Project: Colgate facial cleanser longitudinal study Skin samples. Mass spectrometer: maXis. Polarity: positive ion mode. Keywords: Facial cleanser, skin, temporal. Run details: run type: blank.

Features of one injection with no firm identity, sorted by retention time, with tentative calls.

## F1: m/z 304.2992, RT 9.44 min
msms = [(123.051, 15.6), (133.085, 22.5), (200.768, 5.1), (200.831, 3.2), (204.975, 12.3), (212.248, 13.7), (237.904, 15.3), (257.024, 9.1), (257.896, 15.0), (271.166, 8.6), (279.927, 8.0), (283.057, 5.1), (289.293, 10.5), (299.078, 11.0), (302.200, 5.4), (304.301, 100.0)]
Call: Ion formula probably C21H38N+. A better scan would help confirm this.

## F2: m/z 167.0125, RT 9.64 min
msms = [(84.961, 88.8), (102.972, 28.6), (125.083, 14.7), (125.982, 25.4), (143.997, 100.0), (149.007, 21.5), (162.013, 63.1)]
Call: Likely calcium adduct ion: CaC5H7N2O2+. (p = 0.86)

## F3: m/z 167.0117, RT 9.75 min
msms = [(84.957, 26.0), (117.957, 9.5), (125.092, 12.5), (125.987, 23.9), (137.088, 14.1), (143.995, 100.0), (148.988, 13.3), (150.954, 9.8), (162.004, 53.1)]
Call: Likely calcium adduct ion: CaC5H7N2O2+. (p = 0.86)

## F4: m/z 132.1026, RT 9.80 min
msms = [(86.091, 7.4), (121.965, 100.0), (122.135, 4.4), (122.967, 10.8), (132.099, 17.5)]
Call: Ion formula probably C6H14NO2+. A better scan would help confirm this. Some main peaks are unassigned, so the spectrum may be mixed.

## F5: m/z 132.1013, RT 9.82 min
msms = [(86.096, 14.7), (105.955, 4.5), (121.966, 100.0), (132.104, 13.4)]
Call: Ion formula probably C6H14NO2+. A better scan would help confirm this. Some main peaks are unassigned, so the spectrum may be mixed.

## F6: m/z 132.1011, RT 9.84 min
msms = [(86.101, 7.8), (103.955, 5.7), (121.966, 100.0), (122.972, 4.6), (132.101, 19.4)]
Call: Ion formula probably C6H14NO2+. Some main peaks are unassigned, so the spectrum may be mixed.

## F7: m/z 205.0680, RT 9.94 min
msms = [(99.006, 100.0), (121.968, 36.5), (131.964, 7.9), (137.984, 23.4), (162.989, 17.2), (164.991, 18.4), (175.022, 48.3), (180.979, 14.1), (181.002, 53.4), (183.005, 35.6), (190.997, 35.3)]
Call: Ion formula probably C6H14NaO6+. Some main peaks are unassigned, so the spectrum may be mixed.

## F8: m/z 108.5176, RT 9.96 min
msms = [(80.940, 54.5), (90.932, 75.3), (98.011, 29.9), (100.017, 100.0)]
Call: Likely inorganic or metal-containing ion. A better scan would help confirm this. (p = 0.77)
